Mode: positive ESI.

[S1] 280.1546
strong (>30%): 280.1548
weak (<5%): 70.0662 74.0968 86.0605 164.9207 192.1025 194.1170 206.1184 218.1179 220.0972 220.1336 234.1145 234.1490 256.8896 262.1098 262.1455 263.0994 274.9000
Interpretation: The ion is C15H22NO4+. This scan alone may not settle the call. Elutes at 58 s.

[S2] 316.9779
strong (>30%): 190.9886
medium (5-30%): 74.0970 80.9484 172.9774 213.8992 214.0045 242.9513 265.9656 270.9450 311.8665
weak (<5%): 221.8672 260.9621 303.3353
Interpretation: Likely inorganic or metal-containing ion. Confidence 0.80. Elutes at 58 s.

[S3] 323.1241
strong (>30%): 74.0970 [C4H12N+] 305.1126 323.1237 [precursor]
medium (5-30%): 57.0706 [C4H9+] 80.9484 126.0555 [C6H8NO2+] 216.1007 218.0806 221.0175 221.0392 232.9670 237.9716 259.1082 [C14H15N2O3+] 263.1024 [C13H15N2O4+] 277.1184 [C14H17N2O4+] 305.0746 305.1512 306.0999
Interpretation: The ion is C15H19N2O6+. This scan alone may not settle the call. Confidence 0.93. Elutes at 58 s.

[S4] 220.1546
strong (>30%): 113.0600 [C6H9O2+]
medium (5-30%): 59.0498 [C3H7O+] 60.0450 [C2H6NO+] 69.0705 [C5H9+] 74.0608 [C3H8NO+] 81.0341 [C5H5O+] 83.0497 [C5H7O+] 84.0448 [C4H6NO+] 110.0603 [C6H8NO+] 111.0440 [C6H7O2+] 118.0863 [C5H12NO2+] 126.0552 126.0917 [C7H12NO+] 128.0707 132.1021 [C6H14NO2+] 170.0820 188.0913 202.1230
Interpretation: Tentative composition C10H22NO4+. This scan alone may not settle the call. Confidence 0.77. Elutes at 60 s.

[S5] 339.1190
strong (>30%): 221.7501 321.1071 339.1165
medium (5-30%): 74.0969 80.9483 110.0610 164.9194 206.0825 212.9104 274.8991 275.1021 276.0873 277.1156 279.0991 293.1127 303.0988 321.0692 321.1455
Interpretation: Tentative composition C15H19N2O7+. This scan alone may not settle the call. Elutes at 60 s.

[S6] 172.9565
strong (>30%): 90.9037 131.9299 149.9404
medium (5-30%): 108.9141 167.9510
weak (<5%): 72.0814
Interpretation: Likely inorganic or metal-containing ion. Confidence 0.80. Elutes at 60 s.

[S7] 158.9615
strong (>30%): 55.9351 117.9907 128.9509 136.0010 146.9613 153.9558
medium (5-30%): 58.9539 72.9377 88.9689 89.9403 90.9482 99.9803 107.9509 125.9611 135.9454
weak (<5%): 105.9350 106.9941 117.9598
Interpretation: Likely inorganic or metal-containing ion. Confidence 0.80. Elutes at 61 s.

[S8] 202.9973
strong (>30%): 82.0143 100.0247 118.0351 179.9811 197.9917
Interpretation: Probably not a sample metabolite as such: magnesium adduct ion, MgC4H7N2O4S+. Confidence 0.50. Elutes at 61 s.

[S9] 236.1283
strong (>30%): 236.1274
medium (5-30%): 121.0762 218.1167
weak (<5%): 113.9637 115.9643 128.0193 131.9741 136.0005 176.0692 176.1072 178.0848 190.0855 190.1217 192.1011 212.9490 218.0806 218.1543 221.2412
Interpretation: The ion is C13H18NO3+. This scan alone may not settle the call. Elutes at 62 s.

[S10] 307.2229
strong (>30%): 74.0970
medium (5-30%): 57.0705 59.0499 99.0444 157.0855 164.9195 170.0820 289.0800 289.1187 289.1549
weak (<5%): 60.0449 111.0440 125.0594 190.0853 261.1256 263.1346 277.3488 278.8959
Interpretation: Small ions: 99.0444 C5H7O2+, 74.0970 C4H12N+, 57.0705 C4H9+. Elutes at 62 s.

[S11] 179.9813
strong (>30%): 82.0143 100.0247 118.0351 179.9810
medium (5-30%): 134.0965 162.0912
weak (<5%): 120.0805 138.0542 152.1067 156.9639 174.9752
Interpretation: Losses from the precursor: SO3 to 100.0247. Elutes at 62 s.

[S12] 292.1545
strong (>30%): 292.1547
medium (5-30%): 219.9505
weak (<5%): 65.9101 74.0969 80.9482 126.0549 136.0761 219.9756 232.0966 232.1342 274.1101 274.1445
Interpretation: The ion is C16H22NO4+. This scan alone may not settle the call. Elutes at 62 s.

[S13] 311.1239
strong (>30%): 86.0970 [C5H12N+] 293.1136 [C14H17N2O5+] 311.1231 [precursor]
medium (5-30%): 74.0971 [C4H12N+] 80.9482 144.8925 155.0832 162.0554 [C9H8NO2+] 218.9896 219.0150 247.1068 265.0829 [C12H13N2O5+] 265.1180 [C13H17N2O4+] 265.1487 275.1028 [C14H15N2O4+] 293.1498 294.9744 303.3316
Interpretation: The ion is C14H19N2O6+. This scan alone may not settle the call. Confidence 0.96. Elutes at 63 s.

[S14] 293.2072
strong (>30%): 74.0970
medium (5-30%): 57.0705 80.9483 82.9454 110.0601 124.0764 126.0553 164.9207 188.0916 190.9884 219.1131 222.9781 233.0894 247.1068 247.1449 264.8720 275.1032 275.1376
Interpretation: Small ions: 74.0970 C4H12N+. Elutes at 64 s.

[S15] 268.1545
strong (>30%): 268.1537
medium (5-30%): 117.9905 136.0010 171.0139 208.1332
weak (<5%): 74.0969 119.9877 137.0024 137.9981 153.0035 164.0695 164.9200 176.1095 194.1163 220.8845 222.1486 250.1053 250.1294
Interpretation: The ion is C14H22NO4+. This scan alone may not settle the call. Elutes at 65 s.

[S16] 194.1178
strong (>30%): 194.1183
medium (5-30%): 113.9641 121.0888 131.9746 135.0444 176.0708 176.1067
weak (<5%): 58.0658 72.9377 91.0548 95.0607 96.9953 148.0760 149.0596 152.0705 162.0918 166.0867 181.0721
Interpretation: The ion is C11H16NO2+. Elutes at 65 s.

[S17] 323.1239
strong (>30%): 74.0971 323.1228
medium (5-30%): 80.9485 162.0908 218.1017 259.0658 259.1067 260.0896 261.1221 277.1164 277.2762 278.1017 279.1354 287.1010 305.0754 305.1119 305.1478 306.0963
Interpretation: Tentative composition C15H19N2O6+. This scan alone may not settle the call. Elutes at 66 s.

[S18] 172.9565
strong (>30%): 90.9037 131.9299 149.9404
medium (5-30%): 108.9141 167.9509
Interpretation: Likely inorganic or metal-containing ion. Confidence 0.80. Elutes at 66 s.

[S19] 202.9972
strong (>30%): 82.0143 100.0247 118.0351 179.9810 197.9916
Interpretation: Probably not a sample metabolite as such: magnesium adduct ion, MgC4H7N2O4S+. Confidence 0.50. Elutes at 67 s.

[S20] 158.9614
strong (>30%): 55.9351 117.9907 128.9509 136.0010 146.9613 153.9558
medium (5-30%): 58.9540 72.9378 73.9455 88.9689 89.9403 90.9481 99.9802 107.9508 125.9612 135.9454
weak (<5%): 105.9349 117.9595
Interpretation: Likely inorganic or metal-containing ion. Confidence 0.80. Elutes at 67 s.

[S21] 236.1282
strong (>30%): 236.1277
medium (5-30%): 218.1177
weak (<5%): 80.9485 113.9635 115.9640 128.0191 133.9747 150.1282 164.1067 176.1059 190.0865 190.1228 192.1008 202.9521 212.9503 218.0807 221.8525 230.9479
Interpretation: The ion is C13H18NO3+. Elutes at 67 s.

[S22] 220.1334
strong (>30%): 220.1326 [precursor]
medium (5-30%): 128.0706 [C6H10NO2+] 170.0813
weak (<5%): 60.0449 [C2H6NO+] 64.0162 74.0604 [C3H8NO+] 84.0444 [C4H6NO+] 110.0601 [C6H8NO+] 111.0439 [C6H7O2+] 114.0549 [C5H8NO2+] 126.0544 [C6H8NO2+] 129.0543 146.0807 147.1039 [C10H13N+•] 174.1274 [C12H16N+] 188.0909 202.0863 202.1217
Interpretation: C13H18NO2+; most likely C13H17NO2 as [M+H]+. No structure assigned. Confidence 0.75. Elutes at 67 s.

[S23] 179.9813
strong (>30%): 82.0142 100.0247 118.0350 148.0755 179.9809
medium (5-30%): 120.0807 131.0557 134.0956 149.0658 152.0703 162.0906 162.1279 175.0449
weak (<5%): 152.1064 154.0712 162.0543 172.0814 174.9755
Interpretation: Losses from the precursor: SO3 to 100.0247. Elutes at 68 s.

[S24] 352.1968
strong (>30%): 74.0606 [C3H8NO+] 74.0969 [C4H12N+] 88.0761 [C4H10NO+] 112.0758 [C6H10NO+] 118.0864 [C5H12NO2+] 132.1024 [C6H14NO2+] 174.1133 [C8H16NO3+]
medium (5-30%): 57.0704 [C4H9+] 72.0811 [C4H10N+] 85.0289 [C4H5O2+] 98.0602 [C5H8NO+] 114.0916 [C6H12NO+] 142.0863 [C7H12NO2+] 156.1014 [C8H14NO2+] 160.0969 [C7H14NO3+] 334.0888 334.1360 335.1243
Interpretation: C15H30NO8+; most likely C15H29NO8 as [M+H]+. No structure assigned. This scan alone may not settle the call. Confidence 0.88. Elutes at 68 s.

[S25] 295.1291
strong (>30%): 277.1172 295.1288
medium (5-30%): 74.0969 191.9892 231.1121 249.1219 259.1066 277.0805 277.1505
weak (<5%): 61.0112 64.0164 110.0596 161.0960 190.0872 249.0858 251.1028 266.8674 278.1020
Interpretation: The ion is C14H19N2O5+. This scan alone may not settle the call. Elutes at 69 s.

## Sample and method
Source given for the study: environmental samples
Mass spectrometer: Q Exactive
Material: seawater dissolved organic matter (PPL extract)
Setting: shipboard incubation experiment
Method: LC-MS/MS positive mode, Q Exactive
Study: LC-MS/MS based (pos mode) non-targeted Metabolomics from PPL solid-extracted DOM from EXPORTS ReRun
Keywords: dom, EXPORTS, Marine Metabolomics
